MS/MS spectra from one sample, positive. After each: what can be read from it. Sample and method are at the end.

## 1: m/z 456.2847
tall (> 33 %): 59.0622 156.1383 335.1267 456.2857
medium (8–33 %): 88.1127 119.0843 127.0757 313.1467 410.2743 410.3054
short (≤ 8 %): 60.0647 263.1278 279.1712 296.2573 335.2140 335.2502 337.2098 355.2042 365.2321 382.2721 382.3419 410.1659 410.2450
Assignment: Fragments with one fitting formula: 127.0757 C7H11O2+, 88.1127 C5H14N+. RT = 65 s

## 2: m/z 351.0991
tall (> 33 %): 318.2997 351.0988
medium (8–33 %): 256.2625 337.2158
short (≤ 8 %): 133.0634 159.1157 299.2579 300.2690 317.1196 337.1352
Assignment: Ion formula probably C19H20KO4+. This ion alone may not settle the call. Some main peaks are unassigned, so the spectrum may be mixed. RT = 62 s

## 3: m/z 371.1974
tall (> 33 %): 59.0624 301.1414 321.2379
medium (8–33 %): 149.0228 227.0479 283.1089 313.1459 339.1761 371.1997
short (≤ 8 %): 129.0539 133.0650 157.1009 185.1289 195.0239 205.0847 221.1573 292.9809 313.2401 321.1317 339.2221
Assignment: Ion formula probably C21H27N2O4+. This ion alone may not settle the call. Some main peaks are unassigned, so the spectrum may be mixed. RT = 68 s

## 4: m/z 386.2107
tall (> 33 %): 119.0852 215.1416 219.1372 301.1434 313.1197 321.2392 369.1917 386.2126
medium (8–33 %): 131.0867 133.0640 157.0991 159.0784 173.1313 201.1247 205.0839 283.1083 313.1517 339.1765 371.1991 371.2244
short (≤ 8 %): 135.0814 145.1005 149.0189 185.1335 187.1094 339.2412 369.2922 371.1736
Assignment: Tentative formulas, best first: C18H32N3O4S+ (72% of fragment height). Fragments with one fitting formula: 145.1005 C11H13+, 119.0852 C9H11+. RT = 68 s

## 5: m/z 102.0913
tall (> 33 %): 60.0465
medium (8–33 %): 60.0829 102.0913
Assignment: Ion formula probably C5H12NO+. Some main peaks are unassigned, so the spectrum may be mixed. RT = 64 s

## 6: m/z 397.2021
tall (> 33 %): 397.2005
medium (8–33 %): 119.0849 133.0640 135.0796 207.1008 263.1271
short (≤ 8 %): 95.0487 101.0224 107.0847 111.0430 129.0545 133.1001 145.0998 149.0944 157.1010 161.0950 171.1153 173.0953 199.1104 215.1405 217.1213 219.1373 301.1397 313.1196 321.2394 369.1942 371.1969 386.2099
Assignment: Ion formula probably C24H29O5+. Estimated probability 0.58. RT = 68 s.
Possible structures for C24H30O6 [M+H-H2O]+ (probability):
- Dimethyldibenzylidene sorbitol, Cc1ccc(C2OC3COC(c4ccc(C)c(C)c4)OC3C(C(O)CO)O2)cc1C: 0.10
- Cc1cc(C)cc(C2OC3COC(c4cc(C)cc(C)c4)OC3C(C(O)CO)O2)c1: 0.03
- not listed: 0.87
Assigned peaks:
- 397.2005: C24H29O5+ (precursor)
- 263.1271: C15H19O4+ (loss of C9H10O)
- 219.1373: C14H19O2+ (loss of C10H10O3)
- 217.1213: C14H17O2+ (loss of C10H12O3)
- 207.1008: C12H15O3+ (loss of C12H14O2)
- 199.1104: C14H15O+ (loss of C10H14O4)
- 173.0953: C12H13O+
- 161.0950: C11H13O+
- 157.1010: C12H13+
- 135.0796: C9H11O+
- 133.1001: C10H13+
- 133.0640: C9H9O+
- 129.0545: C6H9O3+
- 119.0849: C9H11+
- 111.0430: C6H7O2+
- 107.0847: C8H11+
- 101.0224: C4H5O3+
- 95.0487: C6H7O+

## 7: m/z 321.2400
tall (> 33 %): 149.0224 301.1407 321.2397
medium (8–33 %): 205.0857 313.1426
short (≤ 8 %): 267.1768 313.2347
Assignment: Ion formula probably C18H34NaO3+. This ion alone may not settle the call. RT = 67 s

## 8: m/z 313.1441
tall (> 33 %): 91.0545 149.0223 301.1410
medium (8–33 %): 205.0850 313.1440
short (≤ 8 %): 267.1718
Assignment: The ion is C19H21O4+. Estimated probability 1.00. RT = 67 s.
Assigned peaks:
- 313.1440: C19H21O4+ (precursor)
- 205.0850: C12H13O3+ (loss of C7H8O)
- 149.0223: C8H5O3+ (loss of C11H16O)
- 91.0545: C7H7+

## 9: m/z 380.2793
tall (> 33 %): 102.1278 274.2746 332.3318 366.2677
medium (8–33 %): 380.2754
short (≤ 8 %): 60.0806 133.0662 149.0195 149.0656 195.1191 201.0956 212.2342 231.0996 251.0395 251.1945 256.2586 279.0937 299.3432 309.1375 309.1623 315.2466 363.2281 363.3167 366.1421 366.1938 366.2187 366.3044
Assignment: Ion formula probably C22H38NO4+. RT = 70 s

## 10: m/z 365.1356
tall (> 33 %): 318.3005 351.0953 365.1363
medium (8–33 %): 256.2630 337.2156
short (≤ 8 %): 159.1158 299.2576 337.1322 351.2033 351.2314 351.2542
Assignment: Ion formula probably C20H22NaO5+. This ion alone may not settle the call. Some main peaks are unassigned, so the spectrum may be mixed. RT = 63 s

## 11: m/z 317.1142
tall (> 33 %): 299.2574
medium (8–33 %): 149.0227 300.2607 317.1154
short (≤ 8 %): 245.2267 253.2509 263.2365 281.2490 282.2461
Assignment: Ion formula probably C16H22KO4+. Some main peaks are unassigned, so the spectrum may be mixed. RT = 62 s

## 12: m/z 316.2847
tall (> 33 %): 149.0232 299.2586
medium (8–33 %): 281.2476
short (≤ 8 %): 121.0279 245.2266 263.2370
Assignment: C18H38NO3+; most likely C18H34O3 as [M+NH4]+. No structure assigned. RT = 62 s

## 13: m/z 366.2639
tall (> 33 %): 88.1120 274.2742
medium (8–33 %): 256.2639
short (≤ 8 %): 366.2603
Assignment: Ion formula probably C21H36NO4+. RT = 60 s

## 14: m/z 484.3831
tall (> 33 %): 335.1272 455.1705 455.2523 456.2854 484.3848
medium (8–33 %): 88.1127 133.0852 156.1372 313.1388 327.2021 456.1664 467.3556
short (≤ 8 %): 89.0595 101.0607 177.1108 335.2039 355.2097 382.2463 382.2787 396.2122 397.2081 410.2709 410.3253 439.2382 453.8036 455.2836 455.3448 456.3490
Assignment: Neutral losses: NH3 to 467.3556. Fragments with one fitting formula: 88.1127 C5H14N+. RT = 65 s

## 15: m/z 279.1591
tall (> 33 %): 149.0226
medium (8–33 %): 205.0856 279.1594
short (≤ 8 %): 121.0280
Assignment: C16H23O4+; most likely C16H22O4 as [M+H]+. No structure assigned. Class: Benzene and substituted derivatives. Estimated probability 0.85. RT = 62 s.
Possible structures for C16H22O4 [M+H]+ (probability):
- Dibutyl phthalate, CCCCOC(=O)c1ccccc1C(=O)OCCCC: 0.41
- Diisobutyl phthalate, CC(C)COC(=O)c1ccccc1C(=O)OCC(C)C: 0.09
- Octyl hydrogen phthalate, CCCCCCCCOC(=O)c1ccccc1C(=O)O: 0.04
- 1-O-ethyl 2-O-(2-ethylbutyl) benzene-1,2-dicarboxylate, CCOC(=O)c1ccccc1C(=O)OCC(CC)CC (in silico): 0.03
- not listed: 0.43
Assigned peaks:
- 279.1594: C16H23O4+ (precursor)
- 205.0856: C12H13O3+ (loss of C4H10O)
- 149.0226: C8H5O3+ (loss of C8H18O)
- 121.0280: C7H5O2+ (loss of C9H18O2)

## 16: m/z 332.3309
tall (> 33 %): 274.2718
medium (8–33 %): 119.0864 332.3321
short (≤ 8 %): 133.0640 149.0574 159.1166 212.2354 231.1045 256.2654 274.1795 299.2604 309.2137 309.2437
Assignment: Ion formula probably C23H42N+. This scan alone may not settle the call. Some main peaks are unassigned, so the spectrum may be mixed. RT = 70 s

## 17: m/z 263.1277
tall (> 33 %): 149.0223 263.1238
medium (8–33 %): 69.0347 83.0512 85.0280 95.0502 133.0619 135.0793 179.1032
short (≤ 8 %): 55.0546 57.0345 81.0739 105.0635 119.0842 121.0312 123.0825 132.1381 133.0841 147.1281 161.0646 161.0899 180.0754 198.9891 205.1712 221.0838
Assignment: Tentative formulas, best first: C15H19O4+ (30% of fragment height). Fragments with one fitting formula: 132.1381 C7H18NO+, 85.0280 C4H5O2+, 55.0546 C4H7+. RT = 62 s

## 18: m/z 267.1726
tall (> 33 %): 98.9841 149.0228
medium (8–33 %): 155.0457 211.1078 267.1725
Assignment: The ion is C12H28O4P+. This scan alone may not settle the call. Some main peaks are unassigned, so the spectrum may be mixed. RT = 67 s

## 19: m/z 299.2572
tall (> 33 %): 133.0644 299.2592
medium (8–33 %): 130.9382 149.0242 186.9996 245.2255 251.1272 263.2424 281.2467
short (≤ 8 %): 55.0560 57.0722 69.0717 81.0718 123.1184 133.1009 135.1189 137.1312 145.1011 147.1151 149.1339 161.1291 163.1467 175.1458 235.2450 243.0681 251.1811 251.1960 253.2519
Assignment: Ion formula probably C18H35O3+. RT = 57 s

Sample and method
This injection: run type: pooled QC; method: QTOF positive mode
Dataset: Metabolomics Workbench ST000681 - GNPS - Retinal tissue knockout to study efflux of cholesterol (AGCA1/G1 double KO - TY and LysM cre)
